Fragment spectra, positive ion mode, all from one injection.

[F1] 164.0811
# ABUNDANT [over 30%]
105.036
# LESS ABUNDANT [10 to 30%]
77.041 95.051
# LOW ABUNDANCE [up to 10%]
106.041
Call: Best ion formula, uncertain: C10H11O2+. The selected precursor is its M+1 isotope peak. RT 272 s.

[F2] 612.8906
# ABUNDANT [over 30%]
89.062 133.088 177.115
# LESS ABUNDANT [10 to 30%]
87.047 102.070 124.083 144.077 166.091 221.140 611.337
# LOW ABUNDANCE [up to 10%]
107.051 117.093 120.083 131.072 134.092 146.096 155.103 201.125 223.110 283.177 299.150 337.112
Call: By mass alone: 117.093 C6H13O2+, 89.062 C4H9O2+. Often a marker: 89.062 (polyethylene glycol unit); isomers are possible. RT 246 s.

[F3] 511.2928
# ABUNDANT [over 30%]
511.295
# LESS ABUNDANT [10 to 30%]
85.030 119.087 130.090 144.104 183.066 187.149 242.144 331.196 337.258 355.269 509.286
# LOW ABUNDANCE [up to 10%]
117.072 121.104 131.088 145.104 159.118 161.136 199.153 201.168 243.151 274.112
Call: Best ion formula, uncertain: C27H43O9+. This scan alone may not settle the call. RT 264 s.

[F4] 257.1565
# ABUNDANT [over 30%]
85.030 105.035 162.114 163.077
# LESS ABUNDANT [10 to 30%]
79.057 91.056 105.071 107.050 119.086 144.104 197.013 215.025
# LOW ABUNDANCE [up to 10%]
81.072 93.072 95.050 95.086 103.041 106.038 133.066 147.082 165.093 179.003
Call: Ion formula C17H21O2+; adduct and structure open. This scan alone may not settle the call. RT 280 s.
Peak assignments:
- 81.072 = C6H9+ (loss of C11H12O2)
- 85.030 = C4H5O2+ (loss of C13H16)
- 91.056 = C7H7+ (loss of C10H14O2)
- 93.072 = C7H9+ (loss of C10H12O2)
- 95.050 = C6H7O+ (loss of C11H14O)
- 95.086 = C7H11+ (loss of C10H10O2)
- 105.035 = C7H5O+ (loss of C10H16O)
- 105.071 = C8H9+ (loss of C9H12O2)
- 107.050 = C7H7O+ (loss of C10H14O)
- 119.086 = C9H11+ (loss of C8H10O2)
- 133.066 = C9H9O+ (loss of C8H12O)
- 147.082 = C10H11O+ (loss of C7H10O)
- 163.077 = C10H11O2+ (loss of C7H10)
- 165.093 = C10H13O2+ (loss of C7H8)

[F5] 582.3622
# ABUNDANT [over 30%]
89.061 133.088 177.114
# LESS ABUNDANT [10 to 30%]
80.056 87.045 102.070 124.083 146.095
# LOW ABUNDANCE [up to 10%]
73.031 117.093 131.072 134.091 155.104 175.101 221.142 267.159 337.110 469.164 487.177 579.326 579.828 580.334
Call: By mass alone: 89.061 C4H9O2+, 87.045 C4H7O2+. Often a marker: 89.061 (polyethylene glycol unit); isomers are possible. RT 244 s.

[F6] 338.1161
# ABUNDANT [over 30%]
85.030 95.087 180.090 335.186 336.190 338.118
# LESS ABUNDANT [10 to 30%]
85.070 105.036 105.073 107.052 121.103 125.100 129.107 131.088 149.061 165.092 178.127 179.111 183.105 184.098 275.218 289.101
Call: By mass alone: 121.103 C9H13+, 95.087 C7H11+, 85.030 C4H5O2+. RT 255 s.

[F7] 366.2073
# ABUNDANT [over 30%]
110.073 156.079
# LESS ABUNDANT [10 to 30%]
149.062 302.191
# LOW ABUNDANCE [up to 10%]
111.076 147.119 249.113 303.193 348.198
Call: Best ion formula, uncertain: C18H28N3O5+. This scan alone may not settle the call. RT 248 s.
Peak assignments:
- 147.119 = C11H15+
- 249.113 = C14H17O4+ (loss of C4H11N3O)
- 302.191 = C17H24N3O2+ (loss of CH2O2 + H2O)

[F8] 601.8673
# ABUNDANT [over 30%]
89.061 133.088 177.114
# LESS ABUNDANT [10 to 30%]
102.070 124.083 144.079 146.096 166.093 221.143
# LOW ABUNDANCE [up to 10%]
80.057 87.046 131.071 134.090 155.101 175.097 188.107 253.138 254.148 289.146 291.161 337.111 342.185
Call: By mass alone: 89.061 C4H9O2+, 87.046 C4H7O2+. Often a marker: 89.061 (polyethylene glycol unit); isomers are possible. RT 245 s.

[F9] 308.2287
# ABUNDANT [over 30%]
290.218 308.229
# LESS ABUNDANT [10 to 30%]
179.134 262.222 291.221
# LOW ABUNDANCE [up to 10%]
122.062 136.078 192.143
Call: Precursor loses H2O to 290.218, CH2O2 to 262.222. RT 254 s.

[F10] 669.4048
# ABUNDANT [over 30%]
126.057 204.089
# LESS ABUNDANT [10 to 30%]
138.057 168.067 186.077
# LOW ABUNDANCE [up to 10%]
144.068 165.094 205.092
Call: Best ion formula, uncertain: C34H57N2O11+. RT 276 s.
Peak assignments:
- 126.057 = C6H8NO2+
- 138.057 = C7H8NO2+
- 168.067 = C8H10NO3+
- 186.077 = C8H12NO4+
Candidates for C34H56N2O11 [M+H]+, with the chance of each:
- CC(=O)NC1C(OC2CCC3(C)C(C2)CC(O)C2C3CC(O)C3(C)C(C(C)CCC(=O)NCC(=O)O)CCC23)OC(CO)C(O)C1O, p=16%
- something else, p=84%

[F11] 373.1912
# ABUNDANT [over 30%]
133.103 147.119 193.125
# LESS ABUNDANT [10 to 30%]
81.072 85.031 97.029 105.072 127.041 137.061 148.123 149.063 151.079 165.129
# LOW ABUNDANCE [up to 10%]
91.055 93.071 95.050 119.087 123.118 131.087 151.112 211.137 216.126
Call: Precursor loses C6H12O6 to 193.125. By mass alone: 123.118 C9H15+, 93.071 C7H9+, 81.072 C6H9+. RT 248 s.

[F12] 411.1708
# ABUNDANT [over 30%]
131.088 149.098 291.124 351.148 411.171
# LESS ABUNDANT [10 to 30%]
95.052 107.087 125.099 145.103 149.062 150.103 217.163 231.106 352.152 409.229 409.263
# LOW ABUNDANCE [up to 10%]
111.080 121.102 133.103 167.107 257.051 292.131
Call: Precursor loses C2H4O2 to 351.148, C6H12O6 to 231.106. By mass alone: 107.087 C8H11+. RT 265 s.

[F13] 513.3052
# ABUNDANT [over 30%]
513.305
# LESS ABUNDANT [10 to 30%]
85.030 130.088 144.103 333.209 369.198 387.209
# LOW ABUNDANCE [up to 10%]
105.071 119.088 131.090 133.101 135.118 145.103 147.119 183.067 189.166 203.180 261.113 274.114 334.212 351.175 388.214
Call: Best ion formula, uncertain: C26H45N2O6S+. RT 281 s.
Peak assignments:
- 85.030 = C4H5O2+
- 105.071 = C8H9+
- 119.088 = C6H15S+
- 130.088 = C6H12NO2+
- 133.101 = C10H13+
- 135.118 = C10H15+
- 144.103 = C7H14NO2+
- 203.180 = C15H23+
- 261.113 = C15H17O4+
- 513.305 = precursor
Candidates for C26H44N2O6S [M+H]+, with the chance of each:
- CCCCCCCC=CC=CC=CC(CC(=O)OC(CC(=O)[O-])C[N+](C)(C)C)SCC(N)C(=O)O (in silico), p=15%
- something else, p=85%

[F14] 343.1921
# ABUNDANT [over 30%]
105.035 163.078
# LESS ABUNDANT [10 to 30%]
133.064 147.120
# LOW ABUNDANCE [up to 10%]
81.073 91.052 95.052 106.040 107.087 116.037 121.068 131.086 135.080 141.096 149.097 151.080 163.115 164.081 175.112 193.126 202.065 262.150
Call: Best ion formula, uncertain: C14H32O7P+. This spectrum alone may not be enough to confirm it. RT 266 s.
Peak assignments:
- 105.035 = C7H5O+
- 107.087 = C8H11+
- 131.086 = C10H11+
- 133.064 = C9H9O+
- 135.080 = C9H11O+
- 149.097 = C10H13O+ (loss of C4H19O6P)
- 175.112 = C12H15O+ (loss of C2H17O6P)
Candidates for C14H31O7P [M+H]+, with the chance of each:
- bis(2-butoxyethyl) 2-hydroxyethyl phosphate, CCCCOCCOP(=O)(OCCO)OCCOCCCC, p=10%
- something else, p=90%

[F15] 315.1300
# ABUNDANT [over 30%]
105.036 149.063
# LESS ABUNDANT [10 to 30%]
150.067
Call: Candidate ion formulas, none certain: C15H23O5S+ 0.08. RT 252 s.

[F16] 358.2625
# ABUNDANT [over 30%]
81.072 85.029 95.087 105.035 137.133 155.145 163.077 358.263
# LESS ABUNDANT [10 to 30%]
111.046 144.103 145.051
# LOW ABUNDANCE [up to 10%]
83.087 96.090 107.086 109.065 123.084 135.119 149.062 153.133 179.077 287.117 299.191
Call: Ion C19H36NO5+, likely [M+H]+ of C19H35NO5; structure open. RT 281 s.
Peak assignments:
- 81.072 = C6H9+
- 83.087 = C6H11+
- 85.029 = C4H5O2+
- 95.087 = C7H11+
- 105.035 = C7H5O+
- 107.086 = C8H11+
- 109.065 = C7H9O+
- 111.046 = C6H7O2+
- 135.119 = C10H15+
- 137.133 = C10H17+
- 144.103 = C7H14NO2+
- 145.051 = C6H9O4+
- 155.145 = C10H19O+
- 163.077 = C10H11O2+ (loss of C9H25NO3)
- 358.263 = precursor

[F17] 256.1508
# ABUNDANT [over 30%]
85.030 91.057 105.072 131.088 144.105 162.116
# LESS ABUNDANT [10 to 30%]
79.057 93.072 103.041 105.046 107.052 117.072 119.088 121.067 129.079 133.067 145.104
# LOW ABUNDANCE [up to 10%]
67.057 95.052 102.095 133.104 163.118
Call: Not annotated. RT 264 s.

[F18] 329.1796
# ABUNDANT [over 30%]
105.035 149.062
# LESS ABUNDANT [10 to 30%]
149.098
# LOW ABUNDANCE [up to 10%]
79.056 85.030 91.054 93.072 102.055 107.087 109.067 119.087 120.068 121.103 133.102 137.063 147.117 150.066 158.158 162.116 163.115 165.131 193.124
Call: Best ion formula, uncertain: C20H25O4+. This scan alone may not settle the call. RT 273 s.
Peak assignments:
- 79.056 = C6H7+
- 85.030 = C4H5O2+
- 91.054 = C7H7+
- 93.072 = C7H9+
- 105.035 = C7H5O+
- 107.087 = C8H11+
- 109.067 = C7H9O+
- 119.087 = C9H11+
- 121.103 = C9H13+
- 133.102 = C10H13+ (loss of C10H12O4)
- 147.117 = C11H15+ (loss of C9H10O4)
- 149.062 = C9H9O2+ (loss of C11H16O2)
- 149.098 = C10H13O+ (loss of C10H12O3)
- 193.124 = C12H17O2+ (loss of C8H8O2)

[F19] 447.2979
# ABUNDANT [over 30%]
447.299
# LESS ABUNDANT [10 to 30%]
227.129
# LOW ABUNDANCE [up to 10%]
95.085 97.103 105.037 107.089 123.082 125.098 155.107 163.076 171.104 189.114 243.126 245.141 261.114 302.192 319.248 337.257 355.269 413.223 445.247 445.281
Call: By mass alone: 97.103 C7H13+. RT 278 s.

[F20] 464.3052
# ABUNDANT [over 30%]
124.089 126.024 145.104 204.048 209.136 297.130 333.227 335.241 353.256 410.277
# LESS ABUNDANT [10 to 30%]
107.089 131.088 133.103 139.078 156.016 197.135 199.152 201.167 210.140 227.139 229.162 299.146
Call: Ion formula C26H42NO6+; adduct and structure open. This scan alone may not settle the call. Much of the strong signal is not assigned to this ion. RT 259 s.

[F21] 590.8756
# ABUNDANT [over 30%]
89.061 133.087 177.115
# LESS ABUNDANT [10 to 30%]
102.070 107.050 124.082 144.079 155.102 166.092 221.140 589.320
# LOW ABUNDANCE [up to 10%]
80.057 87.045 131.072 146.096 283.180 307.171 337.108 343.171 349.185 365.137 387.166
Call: By mass alone: 89.061 C4H9O2+, 87.045 C4H7O2+. Often a marker: 89.061 (polyethylene glycol unit); isomers are possible. RT 245 s.

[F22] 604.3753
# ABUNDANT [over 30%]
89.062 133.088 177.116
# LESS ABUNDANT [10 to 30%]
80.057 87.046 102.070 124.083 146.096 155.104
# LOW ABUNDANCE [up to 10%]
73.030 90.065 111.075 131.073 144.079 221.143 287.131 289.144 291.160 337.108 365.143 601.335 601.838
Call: By mass alone: 89.062 C4H9O2+, 87.046 C4H7O2+, 73.030 C3H5O2+. Often a marker: 89.062 (polyethylene glycol unit); isomers are possible. RT 246 s.

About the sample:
Species: Homo sapiens
Mass spectrometer: maXis
Preparation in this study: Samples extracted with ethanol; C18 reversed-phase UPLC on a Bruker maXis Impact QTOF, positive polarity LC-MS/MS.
Method: C18 RP-UPLC maXis Impact positive mode
Clinical group: healthy late preterm infant
Material: feces
Tags: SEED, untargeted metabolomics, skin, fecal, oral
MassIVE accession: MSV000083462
